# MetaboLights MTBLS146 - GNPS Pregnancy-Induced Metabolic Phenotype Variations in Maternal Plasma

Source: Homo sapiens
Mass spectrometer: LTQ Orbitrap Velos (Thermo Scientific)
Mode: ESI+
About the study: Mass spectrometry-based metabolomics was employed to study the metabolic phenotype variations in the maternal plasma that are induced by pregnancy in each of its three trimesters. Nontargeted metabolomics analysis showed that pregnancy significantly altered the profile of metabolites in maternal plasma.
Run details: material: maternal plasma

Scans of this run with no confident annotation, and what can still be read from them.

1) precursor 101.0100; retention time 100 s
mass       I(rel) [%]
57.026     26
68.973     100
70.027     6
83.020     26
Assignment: Likely inorganic or metal-containing ion. This scan alone may not settle the call. Confidence 0.78.

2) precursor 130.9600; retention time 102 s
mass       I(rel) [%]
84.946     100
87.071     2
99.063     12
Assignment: Likely inorganic or metal-containing ion. This scan alone may not settle the call. Confidence 0.78.

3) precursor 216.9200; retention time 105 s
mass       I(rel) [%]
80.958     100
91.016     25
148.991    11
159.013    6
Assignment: Likely inorganic or metal-containing ion. This scan alone may not settle the call. Confidence 0.78.

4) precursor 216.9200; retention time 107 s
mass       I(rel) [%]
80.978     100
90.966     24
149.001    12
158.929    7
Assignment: Likely inorganic or metal-containing ion. Confidence 0.65.

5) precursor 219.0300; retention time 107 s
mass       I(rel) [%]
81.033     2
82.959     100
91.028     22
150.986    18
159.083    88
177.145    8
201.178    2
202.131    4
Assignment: Likely inorganic or metal-containing ion. This scan alone may not settle the call. Confidence 0.78.

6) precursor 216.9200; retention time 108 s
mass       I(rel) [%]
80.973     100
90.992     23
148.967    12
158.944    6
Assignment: Likely inorganic or metal-containing ion. Confidence 0.80.

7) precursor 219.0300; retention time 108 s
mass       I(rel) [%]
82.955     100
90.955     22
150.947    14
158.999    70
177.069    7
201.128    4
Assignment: Likely inorganic or metal-containing ion. This scan alone may not settle the call. Confidence 0.78.

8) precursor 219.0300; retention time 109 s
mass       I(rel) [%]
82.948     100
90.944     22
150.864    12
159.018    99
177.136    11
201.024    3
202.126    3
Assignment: Likely inorganic or metal-containing ion. This scan alone may not settle the call. Confidence 0.78.

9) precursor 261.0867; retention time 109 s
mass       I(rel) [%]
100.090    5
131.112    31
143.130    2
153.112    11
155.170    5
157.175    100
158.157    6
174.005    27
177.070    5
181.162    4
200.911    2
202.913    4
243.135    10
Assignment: Composition C8H18N2NaO4S+; not identified further. This scan alone may not settle the call. Some main peaks are unassigned, so the spectrum may be mixed.

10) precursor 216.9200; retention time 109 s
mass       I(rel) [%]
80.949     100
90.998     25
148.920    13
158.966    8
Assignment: Likely inorganic or metal-containing ion. This scan alone may not settle the call. Confidence 0.78.

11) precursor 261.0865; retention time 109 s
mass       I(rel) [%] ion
100.111    4
131.125    29
153.106    14
155.186    5
157.134    100        C8H17N2O+ from *CCN1CCN(CCO)CC1
158.202    5
174.049    32
177.107    6          C7H17N2OS+ loss of CHNaO3
181.182    6
202.918    4
217.135    4
243.115    12
Assignment: Likely 4-(2-Hydroxyethyl)-1-piperazineethanesulfonic acid, O=S(=O)(O)CCN1CCN(CCO)CC1 (C8H18N2O4S, [M+Na]+). Class: Diazinanes. This scan alone may not settle the call. Confidence 0.89.
Possible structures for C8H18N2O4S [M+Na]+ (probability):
- 4-(2-Hydroxyethyl)-1-piperazineethanesulfonic acid, O=S(=O)(O)CCN1CCN(CCO)CC1: 0.89
- other: 0.11

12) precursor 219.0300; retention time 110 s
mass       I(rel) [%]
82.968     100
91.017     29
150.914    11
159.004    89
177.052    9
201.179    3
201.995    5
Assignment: Likely inorganic or metal-containing ion. This scan alone may not settle the call. Confidence 0.78.

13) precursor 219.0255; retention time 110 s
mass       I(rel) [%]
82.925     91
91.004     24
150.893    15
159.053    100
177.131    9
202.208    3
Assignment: Likely inorganic or metal-containing ion. This scan alone may not settle the call. Confidence 0.76.

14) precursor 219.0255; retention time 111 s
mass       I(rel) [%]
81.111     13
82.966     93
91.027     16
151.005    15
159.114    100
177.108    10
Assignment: Likely inorganic or metal-containing ion. This scan alone may not settle the call. Confidence 0.76.

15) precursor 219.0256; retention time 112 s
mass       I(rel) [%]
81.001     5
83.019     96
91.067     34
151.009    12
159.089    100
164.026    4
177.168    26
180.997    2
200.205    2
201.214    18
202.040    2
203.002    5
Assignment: Likely inorganic or metal-containing ion. This scan alone may not settle the call. Confidence 0.77.

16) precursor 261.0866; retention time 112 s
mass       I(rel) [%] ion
100.135    4
128.161    3
131.109    31
143.178    3
153.090    11
155.195    5
157.135    100        C8H17N2O+ from *CCN1CCN(CCO)CC1
158.146    5
174.012    24
177.116    5
181.128    5
200.850    2
214.099    2
217.120    3
243.195    10
Assignment: Likely 4-(2-Hydroxyethyl)-1-piperazineethanesulfonic acid, O=S(=O)(O)CCN1CCN(CCO)CC1 (C8H18N2O4S, [M+Na]+). Class: Diazinanes. This scan alone may not settle the call. Confidence 0.87.
Possible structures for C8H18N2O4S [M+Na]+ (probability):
- 4-(2-Hydroxyethyl)-1-piperazineethanesulfonic acid, O=S(=O)(O)CCN1CCN(CCO)CC1: 0.87
- other: 0.13

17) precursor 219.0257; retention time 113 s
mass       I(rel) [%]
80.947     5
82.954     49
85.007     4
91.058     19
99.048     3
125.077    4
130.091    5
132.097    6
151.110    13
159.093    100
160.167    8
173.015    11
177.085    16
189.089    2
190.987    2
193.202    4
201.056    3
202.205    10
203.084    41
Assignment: Likely inorganic or metal-containing ion. This scan alone may not settle the call. Confidence 0.78.

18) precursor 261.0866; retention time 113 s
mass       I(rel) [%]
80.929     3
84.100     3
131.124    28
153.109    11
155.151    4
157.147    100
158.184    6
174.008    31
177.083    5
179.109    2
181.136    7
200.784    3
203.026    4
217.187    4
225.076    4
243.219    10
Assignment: Composition C8H18N2NaO4S+; not identified further. This scan alone may not settle the call. Some main peaks are unassigned, so the spectrum may be mixed.

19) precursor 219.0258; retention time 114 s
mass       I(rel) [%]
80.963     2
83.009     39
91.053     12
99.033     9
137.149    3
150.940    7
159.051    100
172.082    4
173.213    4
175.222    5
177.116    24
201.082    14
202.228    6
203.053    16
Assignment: Likely inorganic or metal-containing ion. This scan alone may not settle the call. Confidence 0.76.
